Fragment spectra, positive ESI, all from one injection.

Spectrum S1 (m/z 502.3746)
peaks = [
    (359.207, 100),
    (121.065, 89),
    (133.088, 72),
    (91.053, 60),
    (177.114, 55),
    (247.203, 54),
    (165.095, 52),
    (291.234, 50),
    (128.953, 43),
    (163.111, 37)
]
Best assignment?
The ion is C27H52NO7+. This scan alone may not settle the call. Observed at 425 s.

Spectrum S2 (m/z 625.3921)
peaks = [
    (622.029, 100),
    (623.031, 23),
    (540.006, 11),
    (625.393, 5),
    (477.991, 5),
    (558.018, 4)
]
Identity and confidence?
Ion formula probably C32H58NaO10+. Another ion of the same compound would help confirm this. Much of the strong signal is not assigned to this ion. Observed at 410 s.

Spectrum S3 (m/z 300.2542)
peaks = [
    (90.056, 100, "C3H8NO2+"),
    (95.085, 31, "C7H11+"),
    (81.069, 9, "C6H9+"),
    (71.087, 9),
    (80.052, 5),
    (109.102, 4)
]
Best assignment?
Ion formula probably C17H34NO3+. The call may need more than this one scan. (p = 0.70). Observed at 419 s.

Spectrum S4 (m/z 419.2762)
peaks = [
    (419.276, 100, "precursor"),
    (161.133, 8, "C12H17+"),
    (357.281, 5),
    (293.136, 5, "C14H22NaO5+"),
    (195.136, 4, "C10H20NaO2+"),
    (416.246, 3),
    (105.069, 3),
    (233.072, 3),
    (121.103, 3),
    (340.266, 3)
]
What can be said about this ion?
Ion formula probably C23H40NaO5+. This scan alone may not settle the call. (p = 0.67). Observed at 416 s.

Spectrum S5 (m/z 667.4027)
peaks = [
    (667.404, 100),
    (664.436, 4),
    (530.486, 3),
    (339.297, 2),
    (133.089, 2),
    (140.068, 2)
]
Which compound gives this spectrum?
The ion is C34H60NaO11+. Another ion of the same compound would help confirm this. Observed at 429 s.

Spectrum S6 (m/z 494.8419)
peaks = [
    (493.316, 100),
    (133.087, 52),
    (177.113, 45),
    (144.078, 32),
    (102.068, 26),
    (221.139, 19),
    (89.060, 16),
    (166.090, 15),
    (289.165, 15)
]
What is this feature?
Low-mass fragments fit 89.060 C4H9O2+. Observed at 439 s.

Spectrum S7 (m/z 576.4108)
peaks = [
    (277.217, 100, "C18H29O2+"),
    (233.191, 86, "C16H25O+"),
    (133.086, 81),
    (165.091, 44, "C10H13O2+"),
    (89.060, 42, "C4H9O2+"),
    (121.065, 36, "C8H9O+"),
    (177.113, 34, "C8H17O4+"),
    (559.384, 29, "C30H55O9+ (NH3 lost)"),
    (447.259, 23, "C22H39O9+"),
    (147.081, 23, "C10H11O+"),
    (278.220, 22),
    (209.117, 18, "C12H17O3+"),
    (234.194, 17),
    (576.410, 13, "precursor")
]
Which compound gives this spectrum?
[M+NH4]+ of C30H54O9; best candidate, uncertain: Anapoe-X-114, CC(C)(C)CC(C)(C)c1ccc(OCCOCCOCCOCCOCCOCCOCCOCCO)cc1. Class: Benzene and substituted derivatives. (p = 0.59). Observed at 398 s.
Chance of each structure for C30H54O9 [M+NH4]+: Anapoe-X-114, CC(C)(C)CC(C)(C)c1ccc(OCCOCCOCCOCCOCCOCCOCCOCCO)cc1 0.59 | other 0.41

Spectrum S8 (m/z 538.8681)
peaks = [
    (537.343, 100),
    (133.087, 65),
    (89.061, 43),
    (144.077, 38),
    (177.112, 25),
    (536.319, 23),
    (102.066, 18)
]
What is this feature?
Low-mass fragments fit 144.077 C5H10N3O2+, 102.066 C3H8N3O+. Observed at 437 s.

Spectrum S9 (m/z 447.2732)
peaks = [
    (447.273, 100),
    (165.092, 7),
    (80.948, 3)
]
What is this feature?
Ion formula probably C24H40NaO6+. This scan alone may not settle the call. Observed at 437 s.

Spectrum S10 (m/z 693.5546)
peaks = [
    (552.536, 100, "C35H70NO3+"),
    (553.539, 37),
    (550.523, 25),
    (551.524, 11),
    (326.308, 9),
    (554.541, 6),
    (308.295, 4, "C20H38NO+"),
    (340.323, 4),
    (534.526, 3)
]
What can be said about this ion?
Tentatively the lipid PE-Cer 35:0;O3 (C37H77N2O7P, [M+H]+). (p = 0.98). Observed at 426 s.

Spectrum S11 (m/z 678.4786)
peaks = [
    (133.086, 100),
    (247.206, 67, "C17H27O+"),
    (291.233, 67, "C19H31O2+"),
    (177.112, 48, "C8H17O4+"),
    (104.017, 34),
    (89.061, 32),
    (661.449, 27),
    (678.480, 25, "precursor"),
    (121.065, 24, "C8H9O+"),
    (147.079, 19),
    (292.234, 17),
    (165.091, 16, "C10H13O2+"),
    (233.190, 15),
    (87.045, 13, "C4H7O2+")
]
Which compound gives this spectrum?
Tentatively CCCCCCCCCc1ccc(OCCOCCOCCOCCOCCOCCOCCOCCOCCOCCO)cc1 or a related isomer (C35H64O11, [M+NH4]+). (p = 0.50). Observed at 420 s.
Chance of each structure for C35H64O11 [M+NH4]+: CCCCCCCCCc1ccc(OCCOCCOCCOCCOCCOCCOCCOCCOCCOCCO)cc1 0.27 | CCCCCCC(C)(C)c1ccc(OCCOCCOCCOCCOCCOCCOCCOCCOCCOCCO)cc1 0.16 | CC(C)CC(C)CC(C)c1ccc(OCCOCCOCCOCCOCCOCCOCCOCCOCCOCCO)cc1 0.04 | other 0.53

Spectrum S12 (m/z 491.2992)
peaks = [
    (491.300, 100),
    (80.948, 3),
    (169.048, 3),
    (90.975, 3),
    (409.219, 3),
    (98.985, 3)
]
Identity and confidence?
Ion formula probably C26H44NaO7+. This scan alone may not settle the call. Observed at 435 s.

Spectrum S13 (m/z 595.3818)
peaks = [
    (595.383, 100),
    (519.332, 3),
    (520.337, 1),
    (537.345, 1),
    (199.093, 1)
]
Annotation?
Ion formula probably C31H56NaO9+. Another ion of the same compound would help confirm this. Observed at 421 s.

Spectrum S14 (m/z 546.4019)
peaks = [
    (291.232, 100, "C19H31O2+"),
    (133.086, 83),
    (89.061, 62),
    (121.064, 61, "C8H9O+"),
    (247.204, 59),
    (165.090, 59),
    (403.233, 52, "C20H35O8+"),
    (149.097, 49, "C10H13O+"),
    (147.080, 40, "C10H11O+"),
    (404.232, 39),
    (209.118, 25, "C12H17O3+"),
    (191.105, 24),
    (178.121, 23),
    (224.903, 22)
]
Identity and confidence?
C29H56NO8+; most likely C29H52O8 as [M+NH4]+. No structure assigned. This scan alone may not settle the call. (p = 0.86). Observed at 424 s.
Chance of each structure for C29H52O8 [M+NH4]+: CCCCCCCCCc1ccc(OCCOCCOCCOCCOCCOCCOCCO)cc1 0.17 | CCCCCCC(C)(C)c1ccc(OCCOCCOCCOCCOCCOCCOCCO)cc1 0.13 | other 0.70

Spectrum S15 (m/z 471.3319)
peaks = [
    (233.191, 100, "C16H25O+"),
    (121.065, 97, "C8H9O+"),
    (277.216, 53, "C18H29O2+"),
    (165.091, 52, "C10H13O2+"),
    (89.060, 45),
    (133.086, 38),
    (147.080, 35, "C10H11O+"),
    (234.194, 20),
    (209.117, 13, "C12H17O3+"),
    (149.096, 11, "C10H13O+"),
    (359.207, 10, "C18H31O7+"),
    (278.221, 10),
    (122.068, 10),
    (177.118, 10)
]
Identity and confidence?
[M+H]+ of C26H46O7; best candidate, uncertain: CC(C)(C)CC(C)(C)c1ccc(OCCOCCOCCOCCOCCOCCO)cc1. Class: Benzene and substituted derivatives. (p = 0.64). Observed at 398 s.
Chance of each structure for C26H46O7 [M+H]+: CC(C)(C)CC(C)(C)c1ccc(OCCOCCOCCOCCOCCOCCO)cc1 0.64 | other 0.36

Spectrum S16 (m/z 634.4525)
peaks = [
    (291.234, 100),
    (133.087, 83),
    (247.207, 74, "C17H27O+"),
    (617.425, 39),
    (89.059, 29, "C4H9O2+"),
    (177.113, 25, "C8H17O4+"),
    (121.066, 21),
    (634.460, 21, "precursor"),
    (165.092, 18),
    (292.237, 18),
    (248.210, 15),
    (209.118, 14, "C12H17O3+"),
    (273.220, 12),
    (85.101, 12, "C6H13+")
]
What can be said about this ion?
[M+NH4]+ of C33H60O10; best candidate, uncertain: Nonoxynol-9, CCCCCCCCCc1ccc(OCCOCCOCCOCCOCCOCCOCCOCCOCCO)cc1. Class: Phenol ethers. (p = 0.53). Observed at 418 s.
Chance of each structure for C33H60O10 [M+NH4]+: Nonoxynol-9, CCCCCCCCCc1ccc(OCCOCCOCCOCCOCCOCCOCCOCCOCCO)cc1 0.53 | CCC(C)CCC(CC)c1ccc(OCCOCCOCCOCCOCCOCCOCCOCCOCCO)cc1 0.07 | CCC(C)CC(C)(CC)c1ccc(OCCOCCOCCOCCOCCOCCOCCOCCOCCO)cc1 0.06 | CCCCCCC(C)(C)c1ccc(OCCOCCOCCOCCOCCOCCOCCOCCOCCO)cc1 0.05 | other 0.29

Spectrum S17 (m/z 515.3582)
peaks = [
    (233.190, 100, "C16H25O+"),
    (121.065, 64, "C8H9O+"),
    (277.217, 62, "C18H29O2+"),
    (165.091, 46, "C10H13O2+"),
    (133.086, 45),
    (89.060, 40),
    (147.081, 32, "C10H11O+"),
    (234.194, 19),
    (278.220, 14),
    (177.114, 14),
    (149.096, 12, "C10H13O+"),
    (209.117, 12, "C12H17O3+"),
    (403.232, 7, "C20H35O8+"),
    (163.112, 7, "C11H15O+")
]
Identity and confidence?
[M+H]+ of C28H50O8; best candidate, uncertain: CC(C)(C)CC(C)(C)c1ccc(OCCOCCOCCOCCOCCOCCOCCO)cc1. Class: Benzene and substituted derivatives. (p = 0.65). Observed at 398 s.
Chance of each structure for C28H50O8 [M+H]+: CC(C)(C)CC(C)(C)c1ccc(OCCOCCOCCOCCOCCOCCOCCO)cc1 0.65 | CCCCCCCCc1ccc(OCCOCCOCCOCCOCCOCCOCCO)cc1 0.03 | other 0.32

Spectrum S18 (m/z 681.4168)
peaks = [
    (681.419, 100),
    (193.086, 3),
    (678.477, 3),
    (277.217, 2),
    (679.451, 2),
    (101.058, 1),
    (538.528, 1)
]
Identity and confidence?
Ion formula probably C35H62NaO11+. Another ion of the same compound would help confirm this. Observed at 443 s.

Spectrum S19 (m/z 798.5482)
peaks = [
    (538.520, 100, "C34H68NO3+"),
    (539.523, 31),
    (536.505, 30, "C34H66NO3+"),
    (537.506, 16, "C38H65O+"),
    (540.528, 8),
    (326.304, 6),
    (520.509, 4)
]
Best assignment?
Probably PI-Cer 34:0;O3, C40H80NO12P, as [M+H]+. (p = 0.75). Observed at 431 s.

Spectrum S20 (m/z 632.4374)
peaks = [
    (101.060, 100, "C5H9O2+"),
    (233.190, 21, "C16H25O+"),
    (632.438, 21, "precursor"),
    (277.217, 19, "C18H29O2+"),
    (165.093, 13),
    (102.062, 11),
    (128.955, 6),
    (234.193, 6),
    (89.062, 5),
    (278.221, 5),
    (177.128, 5, "C12H17O+")
]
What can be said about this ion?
Tentatively CCCCCCCCc1ccc(OCCOCCOCCOCCOCCOCCOCCOCCC(=O)OCC)cc1 or a related isomer (C33H58O10, [M+NH4]+). (p = 0.51). Observed at 445 s.
Chance of each structure for C33H58O10 [M+NH4]+: CCC(=O)OCCOCCOCCOCCOCCOCCOCCOCCOc1ccc(C(C)(C)CC(C)(C)C)cc1 (in silico) 0.08 | CCCCCCCCc1ccc(OCCOCCOCCOCCOCCOCCOCCOCCC(=O)OCC)cc1 0.03 | other 0.89

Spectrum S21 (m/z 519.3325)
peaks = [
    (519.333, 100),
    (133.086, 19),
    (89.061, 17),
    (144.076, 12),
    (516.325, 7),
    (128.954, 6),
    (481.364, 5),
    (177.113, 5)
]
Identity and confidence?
Ion formula probably C30H47O7+. The call may need more than this one scan. (p = 0.66). Observed at 438 s.

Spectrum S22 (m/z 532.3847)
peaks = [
    (277.217, 100, "C18H29O2+ (*CCOCCOc1ccc(C(C)(C)CC(C)(C)C)cc1)"),
    (233.191, 98, "C16H25O+ (*CCOc1ccc(C(C)(C)CC(C)(C)C)cc1)"),
    (133.086, 76),
    (165.091, 59, "C10H13O2+"),
    (121.065, 55, "C8H9O+"),
    (89.060, 44),
    (403.233, 39, "C20H35O8+ (*c1ccc(OCCOCCOCCOCCOCCOCCOCCO)cc1)"),
    (177.113, 30),
    (515.357, 28),
    (147.081, 27, "C10H11O+"),
    (209.118, 22, "C12H17O3+"),
    (278.220, 21),
    (234.194, 18),
    (321.243, 11)
]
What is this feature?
[M+NH4]+ of C28H50O8, probably CC(C)(C)CC(C)(C)c1ccc(OCCOCCOCCOCCOCCOCCOCCO)cc1. Class: Benzene and substituted derivatives. (p = 0.76). Observed at 398 s.
Chance of each structure for C28H50O8 [M+NH4]+: CC(C)(C)CC(C)(C)c1ccc(OCCOCCOCCOCCOCCOCCOCCO)cc1 0.76 | other 0.24

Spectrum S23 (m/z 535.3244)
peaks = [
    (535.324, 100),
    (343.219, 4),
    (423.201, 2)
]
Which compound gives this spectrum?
The ion is C28H48NaO8+. This scan alone may not settle the call. Observed at 433 s.

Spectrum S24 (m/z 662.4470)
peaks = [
    (87.044, 100, "C4H7O2+"),
    (662.448, 90, "precursor"),
    (233.190, 45, "C16H25O+"),
    (277.215, 42),
    (133.087, 22),
    (219.124, 19),
    (165.090, 18),
    (89.061, 9, "C4H9O2+"),
    (321.243, 9, "C20H33O3+"),
    (645.422, 9, "C34H61O11+ (NH3 lost)"),
    (147.080, 9, "C10H11O+"),
    (209.117, 9, "C12H17O3+"),
    (278.218, 9),
    (234.201, 7)
]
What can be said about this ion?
Tentatively CCCCCCCCc1ccc(OCCOCCOCCOCCOCCOCCOCCOCCOCCOC(C)=O)cc1 or a related isomer (C34H60O11, [M+NH4]+). (p = 0.52). Observed at 427 s.
Chance of each structure for C34H60O11 [M+NH4]+: CCCCCCCCc1ccc(OCCOCCOCCOCCOCCOCCOCCOCCOCCOC(C)=O)cc1 0.22 | CC(=O)OCCOCCOCCOCCOCCOCCOCCOCCOCCOc1ccc(C(C)(C)CC(C)(C)C)cc1 (in silico) 0.06 | other 0.72

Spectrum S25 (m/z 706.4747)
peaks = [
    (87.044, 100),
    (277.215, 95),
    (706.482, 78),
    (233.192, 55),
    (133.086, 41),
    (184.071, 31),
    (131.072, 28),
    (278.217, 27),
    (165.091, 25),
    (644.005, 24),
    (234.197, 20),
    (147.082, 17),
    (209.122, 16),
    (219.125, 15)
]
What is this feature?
Low-mass fragments fit 87.044 C4H7O2+. Observed at 427 s.

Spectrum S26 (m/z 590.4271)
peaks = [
    (133.087, 100),
    (165.091, 91, "C10H13O2+"),
    (291.232, 85, "C19H31O2+"),
    (89.059, 65),
    (590.425, 63, "precursor"),
    (277.216, 54, "C18H29O2+"),
    (247.205, 50),
    (573.402, 44, "C31H57O9+ (NH3 lost)"),
    (209.119, 36),
    (177.112, 34),
    (147.083, 32),
    (121.065, 28, "C8H9O+"),
    (103.074, 26),
    (163.115, 26)
]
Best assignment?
Tentatively CCCCCCCCCc1ccc(OCCOCCOCCOCCOCCOCCOCCOCCO)cc1 or a related isomer (C31H56O9, [M+NH4]+). Class: Benzene and substituted derivatives. (p = 0.52). Observed at 425 s.
Chance of each structure for C31H56O9 [M+NH4]+: CCCCCCC(C)(C)c1ccc(OCCOCCOCCOCCOCCOCCOCCOCCO)cc1 0.19 | CCCCCCCCCc1ccc(OCCOCCOCCOCCOCCOCCOCCOCCO)cc1 0.19 | other 0.62

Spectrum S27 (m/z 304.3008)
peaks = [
    (304.301, 100, "precursor"),
    (80.050, 13, "C5H6N+"),
    (302.306, 3)
]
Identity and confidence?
[M]+ of C21H38N: Cetylpyridinium, CCCCCCCCCCCCCCCC[n+]1ccccc1, or an isomer much like it. (p = 0.92). Observed at 414 s.
Chance of each structure for C21H38N [M]+: Cetylpyridinium, CCCCCCCCCCCCCCCC[n+]1ccccc1 0.92 | other 0.08

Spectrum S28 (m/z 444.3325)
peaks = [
    (121.065, 100, "C8H9O+"),
    (165.092, 81, "C10H13O2+"),
    (233.190, 77, "C16H25O+"),
    (315.181, 71, "C16H27O6+"),
    (133.086, 46),
    (277.216, 45),
    (89.060, 44),
    (209.117, 26, "C12H17O3+"),
    (147.081, 22, "C10H11O+"),
    (177.114, 17),
    (316.184, 17),
    (234.195, 10),
    (278.220, 10),
    (122.068, 10)
]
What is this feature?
[M+NH4]+ of C24H42O6; best candidate, uncertain: CC(C)(C)CC(C)(C)c1ccc(OCCOCCOCCOCCOCCO)cc1. Class: Benzene and substituted derivatives. (p = 0.68). Observed at 402 s.
Chance of each structure for C24H42O6 [M+NH4]+: CC(C)(C)CC(C)(C)c1ccc(OCCOCCOCCOCCOCCO)cc1 0.68 | CCCCCC(C)(C)c1ccc(OCCOCCOCCOCCOCCO)cc1 0.04 | other 0.28

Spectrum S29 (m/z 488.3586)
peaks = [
    (233.191, 100, "C16H25O+"),
    (121.065, 94, "C8H9O+"),
    (277.217, 90),
    (165.091, 77, "C10H13O2+"),
    (133.086, 63),
    (359.207, 61, "C18H31O7+"),
    (89.060, 50),
    (147.080, 31, "C10H11O+"),
    (209.118, 26, "C12H17O3+"),
    (177.113, 26),
    (471.332, 20, "C26H47O7+ (NH3 lost)"),
    (234.194, 20),
    (278.219, 18),
    (360.210, 14)
]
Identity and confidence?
[M+NH4]+ of C26H46O7; best candidate, uncertain: CC(C)(C)CC(C)(C)c1ccc(OCCOCCOCCOCCOCCOCCO)cc1. Class: Benzene and substituted derivatives. (p = 0.51). Observed at 400 s.
Chance of each structure for C26H46O7 [M+NH4]+: CC(C)(C)CC(C)(C)c1ccc(OCCOCCOCCOCCOCCOCCO)cc1 0.51 | other 0.49

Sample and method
Source: Homo sapiens
Acquired on: maXis
Preparation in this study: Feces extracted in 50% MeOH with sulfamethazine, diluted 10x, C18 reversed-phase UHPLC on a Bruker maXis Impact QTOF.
Extract: 50% methanol
Treatment: with buffer
Material: feces
Method: C18 RP-UHPLC, Bruker maXis Impact
Clinical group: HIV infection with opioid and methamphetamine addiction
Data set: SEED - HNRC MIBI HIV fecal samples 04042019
